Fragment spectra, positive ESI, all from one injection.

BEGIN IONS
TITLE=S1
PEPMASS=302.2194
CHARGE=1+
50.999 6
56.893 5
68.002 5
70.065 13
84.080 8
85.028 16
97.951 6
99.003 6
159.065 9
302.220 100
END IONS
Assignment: Best ion formula, uncertain: C16H29N3NaO+. This ion alone may not settle the call. It comes off at 158 s.

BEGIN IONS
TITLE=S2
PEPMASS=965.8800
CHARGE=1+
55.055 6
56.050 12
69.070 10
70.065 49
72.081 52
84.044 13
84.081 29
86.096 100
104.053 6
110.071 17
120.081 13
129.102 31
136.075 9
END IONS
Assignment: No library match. Formula: undetermined. Low-mass fragments fit 129.102 C6H13N2O+, 120.081 C8H10N+, 110.071 C5H8N3+, 86.096 C5H12N+, 84.081 C5H10N+, 84.044 C4H6NO+, 72.081 C4H10N+, 70.065 C4H8N+, 69.070 C5H9+, 56.050 C3H6N+, 55.055 C4H7+. Often a marker: 110.071 (histidine immonium), 86.096 (leucine or isoleucine immonium), 84.081 (lysine or pipecolate immonium); isomers are possible. It comes off at 340 s.

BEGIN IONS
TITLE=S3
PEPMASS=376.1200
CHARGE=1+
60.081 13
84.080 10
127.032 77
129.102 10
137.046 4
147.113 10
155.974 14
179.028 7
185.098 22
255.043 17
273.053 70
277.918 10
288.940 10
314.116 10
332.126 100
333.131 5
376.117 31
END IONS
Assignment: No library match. Formula: undetermined. Low-mass fragments fit 147.113 C6H15N2O2+, 129.102 C6H13N2O+, 84.080 C5H10N+, 60.081 C3H10N+. It comes off at 20 s.

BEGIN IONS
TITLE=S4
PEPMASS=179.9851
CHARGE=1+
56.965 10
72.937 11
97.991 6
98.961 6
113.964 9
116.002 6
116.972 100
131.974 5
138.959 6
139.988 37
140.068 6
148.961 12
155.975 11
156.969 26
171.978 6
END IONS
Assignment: Reads as iron adduct ion (FeC5H6N3O+). It comes off at 427 s.

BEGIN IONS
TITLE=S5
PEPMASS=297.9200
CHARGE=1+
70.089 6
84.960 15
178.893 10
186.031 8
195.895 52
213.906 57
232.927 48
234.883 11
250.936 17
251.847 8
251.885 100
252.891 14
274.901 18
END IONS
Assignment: Likely inorganic or metal-containing ion. It comes off at 724 s.

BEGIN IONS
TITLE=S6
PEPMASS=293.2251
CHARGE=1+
64.097 2
67.054 2 C5H7+
81.070 3 C6H9+
121.101 3 C9H13+
135.117 2 C10H15+
141.069 4 C11H9+
143.085 2 C11H11+
155.085 3 C12H11+
169.100 4 C13H13+
171.116 3 C13H15+
181.100 4
183.116 3 C14H15+
185.131 3 C14H17+
195.117 3 C15H15+
197.130 2
209.132 8 C16H17+
211.148 5 C16H19+
223.148 10 C17H19+
225.165 2
251.180 3 C19H23+
293.226 100 precursor
END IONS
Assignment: Best ion formula, uncertain: C22H29+. This ion alone may not settle the call. It comes off at 464 s.

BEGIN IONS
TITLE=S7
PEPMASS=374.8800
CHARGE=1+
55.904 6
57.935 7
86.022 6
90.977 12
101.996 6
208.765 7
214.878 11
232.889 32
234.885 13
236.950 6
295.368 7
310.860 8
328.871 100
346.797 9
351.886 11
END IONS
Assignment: Likely inorganic or metal-containing ion. It comes off at 711 s.

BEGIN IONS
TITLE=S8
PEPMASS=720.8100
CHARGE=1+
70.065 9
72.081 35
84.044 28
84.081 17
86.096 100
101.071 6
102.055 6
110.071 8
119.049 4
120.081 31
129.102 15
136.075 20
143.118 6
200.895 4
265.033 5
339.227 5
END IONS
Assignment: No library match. Formula: undetermined. Low-mass fragments fit 143.118 C7H15N2O+, 136.075 C8H10NO+, 129.102 C6H13N2O+, 120.081 C8H10N+, 110.071 C5H8N3+, 102.055 C4H8NO2+, 101.071 C4H9N2O+, 86.096 C5H12N+, 84.081 C5H10N+, 84.044 C4H6NO+, 72.081 C4H10N+, 70.065 C4H8N+. Often a marker: 136.075 (tyrosine immonium), 120.081 (phenylalanine immonium), 86.096 (leucine or isoleucine immonium); isomers are possible. It comes off at 307 s.

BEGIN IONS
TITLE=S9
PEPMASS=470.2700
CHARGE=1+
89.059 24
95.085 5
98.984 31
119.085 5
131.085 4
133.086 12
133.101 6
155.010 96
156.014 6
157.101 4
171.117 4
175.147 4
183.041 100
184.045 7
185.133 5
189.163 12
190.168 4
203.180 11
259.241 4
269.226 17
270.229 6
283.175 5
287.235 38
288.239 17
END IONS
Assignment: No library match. Formula: undetermined. Low-mass fragments fit 133.101 C10H13+, 133.086 C6H13O3+, 119.085 C9H11+, 89.059 C4H9O2+. Often a marker: 89.059 (polyethylene glycol unit); isomers are possible. It comes off at 422 s.

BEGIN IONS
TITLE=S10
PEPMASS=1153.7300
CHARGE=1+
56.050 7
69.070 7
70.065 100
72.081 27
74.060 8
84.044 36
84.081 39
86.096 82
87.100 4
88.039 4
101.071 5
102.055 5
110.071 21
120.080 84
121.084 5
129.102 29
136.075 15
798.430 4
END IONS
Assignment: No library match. Formula: undetermined. Low-mass fragments fit 136.075 C8H10NO+, 129.102 C6H13N2O+, 120.080 C8H10N+, 110.071 C5H8N3+, 86.096 C5H12N+, 84.081 C5H10N+, 84.044 C4H6NO+, 74.060 C3H8NO+, 72.081 C4H10N+, 70.065 C4H8N+, 69.070 C5H9+, 56.050 C3H6N+. Often a marker: 136.075 (tyrosine immonium), 120.080 (phenylalanine immonium), 110.071 (histidine immonium); isomers are possible. It comes off at 272 s.

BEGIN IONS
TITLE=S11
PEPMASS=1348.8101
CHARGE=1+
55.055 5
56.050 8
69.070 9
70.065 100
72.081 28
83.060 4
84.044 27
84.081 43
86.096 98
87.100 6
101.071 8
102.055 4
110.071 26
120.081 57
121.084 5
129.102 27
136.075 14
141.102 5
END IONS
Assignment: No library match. Formula: undetermined. Low-mass fragments fit 136.075 C8H10NO+, 129.102 C6H13N2O+, 120.081 C8H10N+, 110.071 C5H8N3+, 101.071 C4H9N2O+, 86.096 C5H12N+, 84.081 C5H10N+, 84.044 C4H6NO+, 72.081 C4H10N+, 70.065 C4H8N+, 69.070 C5H9+, 56.050 C3H6N+. Often a marker: 120.081 (phenylalanine immonium), 110.071 (histidine immonium), 86.096 (leucine or isoleucine immonium); isomers are possible. It comes off at 274 s.

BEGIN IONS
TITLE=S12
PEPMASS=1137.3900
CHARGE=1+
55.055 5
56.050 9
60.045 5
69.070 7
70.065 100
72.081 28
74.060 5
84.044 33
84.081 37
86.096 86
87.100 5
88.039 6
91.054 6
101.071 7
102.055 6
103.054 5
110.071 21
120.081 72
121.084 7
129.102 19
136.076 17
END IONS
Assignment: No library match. Formula: undetermined. Low-mass fragments fit 136.076 C8H10NO+, 129.102 C6H13N2O+, 120.081 C8H10N+, 110.071 C5H8N3+, 103.054 C8H7+, 102.055 C4H8NO2+, 101.071 C4H9N2O+, 91.054 C7H7+, 88.039 C3H6NO2+, 86.096 C5H12N+, 84.081 C5H10N+, 84.044 C4H6NO+, 74.060 C3H8NO+, 72.081 C4H10N+, 70.065 C4H8N+, 69.070 C5H9+, 60.045 C2H6NO+, 56.050 C3H6N+. Often a marker: 136.076 (tyrosine immonium), 120.081 (phenylalanine immonium), 110.071 (histidine immonium); isomers are possible. It comes off at 273 s.

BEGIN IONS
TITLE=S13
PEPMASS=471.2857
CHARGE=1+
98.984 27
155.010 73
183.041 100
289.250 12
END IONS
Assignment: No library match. Candidate ion formulas, none certain: C30H40NaO3+ (94% of fragment height). It comes off at 453 s.

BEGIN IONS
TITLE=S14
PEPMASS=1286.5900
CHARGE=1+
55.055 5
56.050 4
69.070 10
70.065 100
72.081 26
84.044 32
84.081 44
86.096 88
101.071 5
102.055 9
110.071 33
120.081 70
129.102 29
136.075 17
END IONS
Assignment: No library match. Formula: undetermined. Low-mass fragments fit 136.075 C8H10NO+, 129.102 C6H13N2O+, 120.081 C8H10N+, 110.071 C5H8N3+, 102.055 C4H8NO2+, 101.071 C4H9N2O+, 86.096 C5H12N+, 84.081 C5H10N+, 84.044 C4H6NO+, 72.081 C4H10N+, 70.065 C4H8N+, 69.070 C5H9+. Often a marker: 136.075 (tyrosine immonium), 120.081 (phenylalanine immonium), 110.071 (histidine immonium); isomers are possible. It comes off at 276 s.

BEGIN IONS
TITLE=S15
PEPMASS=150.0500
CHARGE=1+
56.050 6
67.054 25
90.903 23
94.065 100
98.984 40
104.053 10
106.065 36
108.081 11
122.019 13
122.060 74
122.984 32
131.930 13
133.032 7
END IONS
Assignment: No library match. Formula: undetermined. Neutral losses: C2H4 to 122.019. It comes off at 26 s.

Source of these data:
Organism: Mus musculus
Mass spectrometer: Q Exactive
Preparation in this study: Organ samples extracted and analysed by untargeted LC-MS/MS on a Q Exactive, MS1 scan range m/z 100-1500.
This injection: material: lung; sex: female
Project: ABX 3D Mouse Plates 22-28
Repository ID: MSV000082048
